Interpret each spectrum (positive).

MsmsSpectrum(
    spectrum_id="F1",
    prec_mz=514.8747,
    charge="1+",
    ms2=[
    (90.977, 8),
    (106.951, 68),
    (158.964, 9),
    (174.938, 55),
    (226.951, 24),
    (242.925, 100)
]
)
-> Reads as inorganic or metal-containing ion. Retention time: 108 s.

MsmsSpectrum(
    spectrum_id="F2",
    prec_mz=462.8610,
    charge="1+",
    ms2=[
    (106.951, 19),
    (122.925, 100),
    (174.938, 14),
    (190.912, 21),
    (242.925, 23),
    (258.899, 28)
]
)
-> Reads as inorganic or metal-containing ion. Retention time: 108 s.

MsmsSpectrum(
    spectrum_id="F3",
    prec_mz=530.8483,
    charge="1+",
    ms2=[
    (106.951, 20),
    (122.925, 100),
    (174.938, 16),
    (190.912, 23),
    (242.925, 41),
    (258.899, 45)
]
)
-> Reads as inorganic or metal-containing ion. Retention time: 108 s.

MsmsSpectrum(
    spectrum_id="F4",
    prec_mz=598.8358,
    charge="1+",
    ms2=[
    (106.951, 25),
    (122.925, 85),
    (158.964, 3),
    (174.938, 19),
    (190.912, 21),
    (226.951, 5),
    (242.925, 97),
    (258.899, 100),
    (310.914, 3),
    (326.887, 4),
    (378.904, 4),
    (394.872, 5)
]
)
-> Reads as inorganic or metal-containing ion. Retention time: 108 s.

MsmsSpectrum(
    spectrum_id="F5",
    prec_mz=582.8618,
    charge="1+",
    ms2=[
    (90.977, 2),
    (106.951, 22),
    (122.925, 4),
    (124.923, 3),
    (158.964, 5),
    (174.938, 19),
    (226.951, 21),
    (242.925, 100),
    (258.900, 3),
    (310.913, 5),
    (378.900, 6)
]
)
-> Reads as inorganic or metal-containing ion. Retention time: 108 s.

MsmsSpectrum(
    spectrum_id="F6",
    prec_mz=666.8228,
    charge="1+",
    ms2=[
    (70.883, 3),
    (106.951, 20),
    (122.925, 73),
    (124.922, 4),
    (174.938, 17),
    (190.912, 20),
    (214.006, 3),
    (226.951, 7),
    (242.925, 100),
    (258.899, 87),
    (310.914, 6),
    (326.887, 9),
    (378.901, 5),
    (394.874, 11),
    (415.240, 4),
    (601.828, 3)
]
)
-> Reads as inorganic or metal-containing ion. Retention time: 108 s.

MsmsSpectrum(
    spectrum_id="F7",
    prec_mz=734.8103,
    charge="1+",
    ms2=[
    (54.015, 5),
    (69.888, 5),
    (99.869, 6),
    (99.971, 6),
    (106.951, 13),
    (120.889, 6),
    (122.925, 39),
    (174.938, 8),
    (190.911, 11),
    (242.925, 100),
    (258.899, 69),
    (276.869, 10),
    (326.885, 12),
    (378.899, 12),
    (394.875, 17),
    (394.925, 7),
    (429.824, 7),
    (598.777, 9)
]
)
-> Reads as salt cluster ion (C10O10F15Na4K2+). Retention time: 109 s.

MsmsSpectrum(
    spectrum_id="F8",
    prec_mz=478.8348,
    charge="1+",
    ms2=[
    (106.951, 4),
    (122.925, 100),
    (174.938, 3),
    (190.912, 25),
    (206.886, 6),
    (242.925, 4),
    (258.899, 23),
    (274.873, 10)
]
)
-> Reads as inorganic or metal-containing ion. Retention time: 109 s.

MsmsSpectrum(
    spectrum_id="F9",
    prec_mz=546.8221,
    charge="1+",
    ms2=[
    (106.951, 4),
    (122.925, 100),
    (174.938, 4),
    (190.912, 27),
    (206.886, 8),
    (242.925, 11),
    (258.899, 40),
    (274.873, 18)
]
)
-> Reads as inorganic or metal-containing ion. Retention time: 109 s.

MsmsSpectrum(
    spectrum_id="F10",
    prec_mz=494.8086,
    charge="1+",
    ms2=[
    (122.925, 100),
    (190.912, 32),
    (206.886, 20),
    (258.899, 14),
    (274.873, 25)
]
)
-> Reads as inorganic or metal-containing ion. Retention time: 109 s.

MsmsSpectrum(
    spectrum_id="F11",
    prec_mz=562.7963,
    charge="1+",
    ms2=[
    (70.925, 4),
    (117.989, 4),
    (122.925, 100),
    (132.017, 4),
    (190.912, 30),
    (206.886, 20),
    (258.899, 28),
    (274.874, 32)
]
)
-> Reads as inorganic or metal-containing ion. Retention time: 109 s.

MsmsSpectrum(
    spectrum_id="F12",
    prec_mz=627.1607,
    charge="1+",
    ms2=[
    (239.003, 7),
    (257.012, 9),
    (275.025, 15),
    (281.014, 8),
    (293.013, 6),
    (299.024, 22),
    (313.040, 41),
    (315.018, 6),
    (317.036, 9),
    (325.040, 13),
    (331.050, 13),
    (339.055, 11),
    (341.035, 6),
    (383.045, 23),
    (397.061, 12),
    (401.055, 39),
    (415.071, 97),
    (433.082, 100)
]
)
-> Candidate ion formulas, none certain: C25H31N4O13S+ 0.11. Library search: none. Retention time: 112 s.

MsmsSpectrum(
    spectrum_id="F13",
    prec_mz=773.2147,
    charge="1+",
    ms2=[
    (71.050, 6, "C4H7O+"),
    (85.029, 11, "C4H5O2+"),
    (129.055, 4),
    (303.050, 100, "C15H11O7+"),
    (465.103, 28, "C21H21O12+")
]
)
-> C33H41O21+; most likely C33H40O21 as [M+H]+. No structure assigned. Class: Flavonoids. Retention time: 115 s.
Candidates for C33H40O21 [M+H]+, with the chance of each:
CC1OC(OC2C(Oc3c(-c4ccc(O)c(O)c4)oc4cc(OC5OC(CO)C(O)C(O)C5O)cc(O)c4c3=O)OC(CO)C(O)C2O)C(O)C(O)C1O (0.08)
CC1OC(OCC2OC(Oc3c(-c4ccc(O)cc4)oc4cc(O)c(OC5OC(CO)C(O)C(O)C5O)c(O)c4c3=O)C(O)C(O)C2O)C(O)C(O)C1O (0.04)
CC1OC(OCC2OC(Oc3cc(O)c4c(=O)c(OC5OC(CO)C(O)C(O)C5O)c(-c5ccc(O)c(O)c5)oc4c3)C(O)C(O)C2O)C(O)C(O)C1O (0.03)
other (0.85)

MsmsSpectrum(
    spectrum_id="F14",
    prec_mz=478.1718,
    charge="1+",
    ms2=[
    (87.044, 8, "C4H7O2+"),
    (98.061, 20, "C5H8NO+"),
    (104.071, 21, "C4H10NO2+"),
    (116.071, 100, "C5H10NO2+"),
    (121.065, 18, "C8H9O+"),
    (123.044, 31, "C7H7O2+"),
    (128.071, 8, "C6H10NO2+"),
    (132.102, 8, "C6H14NO2+"),
    (138.092, 13, "C8H12NO+"),
    (146.081, 29, "C6H12NO3+"),
    (193.049, 7),
    (205.050, 16, "C11H9O4+"),
    (211.060, 19, "C10H11O5+"),
    (223.060, 66, "C11H11O5+"),
    (235.060, 29, "C12H11O5+"),
    (326.123, 74, "C15H20NO7+"),
    (375.106, 11),
    (478.170, 76, "C23H28NO10+ precursor")
]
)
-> Ion formula probably C23H28NO10+. A better scan would help confirm this. Retention time: 116 s.

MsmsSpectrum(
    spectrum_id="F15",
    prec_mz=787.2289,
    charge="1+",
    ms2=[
    (71.050, 5, "C4H7O+"),
    (85.029, 10, "C4H5O2+"),
    (129.055, 4),
    (317.065, 100, "C16H13O7+"),
    (479.118, 24, "C22H23O12+")
]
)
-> [M+H]+ of C34H42O21; a weak lead is COc1cc(-c2oc3cc(OC4OC(COC5OC(C)C(O)C(O)C5O)C(O)C(O)C4O)cc(O)c3c(=O)c2OC2OC(CO)C(O)C(O)C2O)ccc1O or something close to it. Class: Flavonoids. Retention time: 117 s.
Candidates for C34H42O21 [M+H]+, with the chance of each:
COc1cc(-c2oc3cc(OC4OC(CO)C(O)C(O)C4O)cc(O)c3c(=O)c2OC2OC(COC3OC(C)C(O)C(O)C3O)C(O)C(O)C2O)ccc1O (0.12)
COc1cc(-c2oc3cc(OC4OC(CO)C(O)C(O)C4O)cc(O)c3c(=O)c2OC2OC(CO)C(O)C(O)C2OC2OC(C)C(O)C(O)C2O)ccc1O (0.06)
COc1cc(-c2oc3cc(OC4OC(COC5OC(C)C(O)C(O)C5O)C(O)C(O)C4O)cc(O)c3c(=O)c2OC2OC(CO)C(O)C(O)C2O)ccc1O (0.05)
COc1ccc(-c2oc3cc(OC4OC(CO)C(O)C(O)C4O)cc(O)c3c(=O)c2OC2OC(COC3OC(C)C(O)C(O)C3O)C(O)C(O)C2O)cc1O (0.05)
other (0.72)

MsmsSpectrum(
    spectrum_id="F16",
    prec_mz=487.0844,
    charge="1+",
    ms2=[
    (59.919, 3),
    (82.931, 5),
    (86.986, 3),
    (110.091, 3),
    (135.902, 3),
    (174.867, 3),
    (312.983, 3),
    (317.025, 6),
    (334.996, 5),
    (335.037, 100, "C13H12NaO9+"),
    (335.923, 4),
    (335.960, 13),
    (336.022, 3),
    (424.925, 4),
    (487.085, 88, "C21H20NaO12+ precursor")
]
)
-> The ion is C21H20NaO12+. A better scan would help confirm this. Retention time: 169 s.

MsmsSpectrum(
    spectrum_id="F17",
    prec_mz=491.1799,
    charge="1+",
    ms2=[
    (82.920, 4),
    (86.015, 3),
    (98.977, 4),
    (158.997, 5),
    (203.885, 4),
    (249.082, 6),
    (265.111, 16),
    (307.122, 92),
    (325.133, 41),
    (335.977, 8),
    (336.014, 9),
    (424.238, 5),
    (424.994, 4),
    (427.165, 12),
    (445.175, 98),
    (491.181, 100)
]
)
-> Neutral losses: CH2O2 to 445.175, CH2O2 + H2O to 427.165. Candidate ion formulas, none certain: C19H31N4O9S+ 0.19. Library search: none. Retention time: 205 s.

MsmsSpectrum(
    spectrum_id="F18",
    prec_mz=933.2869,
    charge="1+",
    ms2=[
    (65.091, 3),
    (71.050, 8, "C4H7O+"),
    (82.067, 3),
    (85.029, 12, "C4H5O2+"),
    (129.055, 6, "C6H9O3+"),
    (144.075, 4),
    (182.996, 3),
    (317.065, 100, "C16H13O7+"),
    (335.927, 10),
    (335.966, 7),
    (407.849, 5),
    (424.929, 5),
    (479.119, 49, "C22H23O12+"),
    (670.587, 5),
    (732.470, 4),
    (746.242, 6)
]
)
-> C40H53O25+; most likely C40H52O25 as [M+H]+. No structure assigned. Class: Flavonoids. Retention time: 206 s.
Candidates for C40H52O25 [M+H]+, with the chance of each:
COc1cc(-c2oc3cc(OC4OC(CO)C(O)C(O)C4O)cc(O)c3c(=O)c2OC2OC(COC3OC(C)C(O)C(O)C3O)C(O)C(O)C2OC2OC(C)C(O)C(O)C2O)ccc1O (0.18)
other (0.82)

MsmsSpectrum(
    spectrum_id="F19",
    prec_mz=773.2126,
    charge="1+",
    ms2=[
    (71.050, 6, "C4H7O+"),
    (85.029, 11, "C4H5O2+"),
    (129.055, 4, "C6H9O3+"),
    (303.050, 100, "C15H11O7+"),
    (465.103, 30, "C21H21O12+")
]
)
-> C33H41O21+; most likely C33H40O21 as [M+H]+. No structure assigned. Class: Flavonoids. Retention time: 209 s.
Candidates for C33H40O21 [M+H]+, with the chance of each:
CC1OC(OC2C(Oc3c(-c4ccc(O)c(O)c4)oc4cc(OC5OC(CO)C(O)C(O)C5O)cc(O)c4c3=O)OC(CO)C(O)C2O)C(O)C(O)C1O (0.08)
CC1OC(OCC2OC(Oc3c(-c4ccc(O)cc4)oc4cc(O)c(OC5OC(CO)C(O)C(O)C5O)c(O)c4c3=O)C(O)C(O)C2O)C(O)C(O)C1O (0.04)
CC1OC(OCC2OC(Oc3cc(O)c4c(=O)c(OC5OC(CO)C(O)C(O)C5O)c(-c5ccc(O)c(O)c5)oc4c3)C(O)C(O)C2O)C(O)C(O)C1O (0.03)
other (0.85)

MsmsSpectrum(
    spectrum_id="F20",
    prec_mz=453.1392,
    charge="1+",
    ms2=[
    (123.044, 73, "C7H7O2+"),
    (139.039, 30, "C7H7O3+"),
    (151.039, 16, "C8H7O3+"),
    (163.039, 100, "C9H7O3+"),
    (165.055, 28, "C9H9O3+"),
    (181.050, 15, "C9H9O4+"),
    (205.049, 32, "C11H9O4+"),
    (235.060, 19),
    (247.060, 37, "C13H11O5+"),
    (259.059, 10),
    (265.070, 18, "C13H13O6+"),
    (283.081, 15, "C13H15O7+"),
    (291.086, 13, "C15H15O6+"),
    (301.094, 16, "C13H17O8+"),
    (303.086, 15, "C16H15O6+"),
    (315.086, 28, "C17H15O6+"),
    (333.096, 12),
    (357.098, 16, "C19H17O7+ (loss of C2H8O4)")
]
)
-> [M+H]+ of C21H24O11; a weak lead is Catechin 6-C-glucoside, OCC1OC(c2c(O)cc3c(c2O)CC(O)C(c2ccc(O)c(O)c2)O3)C(O)C(O)C1O or something close to it. Class: Flavonoids. Retention time: 211 s.
Candidates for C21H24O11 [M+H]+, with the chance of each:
Catechin 6-C-glucoside, OCC1OC(c2c(O)cc3c(c2O)CC(O)C(c2ccc(O)c(O)c2)O3)C(O)C(O)C1O (0.21)
epicatechin 8-C-beta-D-glucopyranoside, OCC1OC(c2c(O)cc(O)c3c2OC(c2ccc(O)c(O)c2)C(O)C3)C(O)C(O)C1O (0.05)
other (0.74)

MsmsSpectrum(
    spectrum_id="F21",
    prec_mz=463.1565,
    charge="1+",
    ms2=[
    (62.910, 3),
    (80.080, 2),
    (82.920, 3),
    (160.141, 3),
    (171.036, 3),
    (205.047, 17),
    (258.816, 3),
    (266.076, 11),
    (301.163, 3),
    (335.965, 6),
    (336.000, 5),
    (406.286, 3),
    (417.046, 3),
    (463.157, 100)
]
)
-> The ion is C21H28NaO10+. A better scan would help confirm this. Retention time: 215 s.

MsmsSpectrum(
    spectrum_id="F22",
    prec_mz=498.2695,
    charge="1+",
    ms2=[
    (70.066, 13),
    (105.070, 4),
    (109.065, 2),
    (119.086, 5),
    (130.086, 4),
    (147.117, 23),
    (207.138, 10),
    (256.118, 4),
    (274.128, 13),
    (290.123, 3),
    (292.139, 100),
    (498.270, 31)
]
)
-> Candidate ion formulas, none certain: C25H40NO9+ 0.83. If C25H40NO9+: fragment formulas: 292.139 C12H22NO7+, 274.128 C12H20NO6+, 207.138 C13H19O2+, 147.117 C11H15+, 119.086 C9H11+, 105.070 C8H9+. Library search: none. Retention time: 228 s.

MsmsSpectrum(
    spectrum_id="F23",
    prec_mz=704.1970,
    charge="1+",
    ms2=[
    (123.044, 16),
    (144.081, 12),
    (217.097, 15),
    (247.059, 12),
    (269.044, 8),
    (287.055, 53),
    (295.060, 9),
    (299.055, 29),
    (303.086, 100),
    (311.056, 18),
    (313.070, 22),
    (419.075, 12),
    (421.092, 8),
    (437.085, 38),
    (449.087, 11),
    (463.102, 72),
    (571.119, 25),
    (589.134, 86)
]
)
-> Fragments with one fitting formula: 144.081 C10H10N+. Candidate ion formulas, none certain: C28H38N3O16S+ 0.33. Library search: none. Retention time: 233 s.

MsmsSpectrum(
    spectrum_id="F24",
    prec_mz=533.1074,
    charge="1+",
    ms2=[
    (137.023, 2),
    (247.060, 58, "C13H11O5+"),
    (259.060, 3),
    (275.055, 3),
    (285.039, 4, "C15H9O6+"),
    (287.055, 100, "C15H11O6+"),
    (367.082, 3),
    (379.082, 7, "C21H15O7+"),
    (381.096, 4),
    (407.076, 37, "C22H15O8+"),
    (515.096, 5),
    (533.107, 28, "C28H21O11+ precursor")
]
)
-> C28H21O11+; most likely C28H20O11 as [M+H]+. No structure assigned. Retention time: 247 s.

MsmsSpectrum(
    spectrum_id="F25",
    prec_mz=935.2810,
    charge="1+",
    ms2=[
    (71.050, 6, "C4H7O+"),
    (85.029, 10, "C4H5O2+"),
    (123.044, 2),
    (129.055, 6, "C6H9O3+"),
    (165.054, 3),
    (317.065, 32, "C16H13O7+"),
    (387.070, 2),
    (463.103, 3),
    (481.113, 100, "C25H21O10+")
]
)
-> Ion formula probably C43H51O23+. Retention time: 249 s.

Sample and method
Sample origin: Tephrosia virginiana
MS platform: Orbitrap Fusion
Setting: botanical garden, adult live plants
Data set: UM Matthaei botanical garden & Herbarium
Tags: Plant peptides
MassIVE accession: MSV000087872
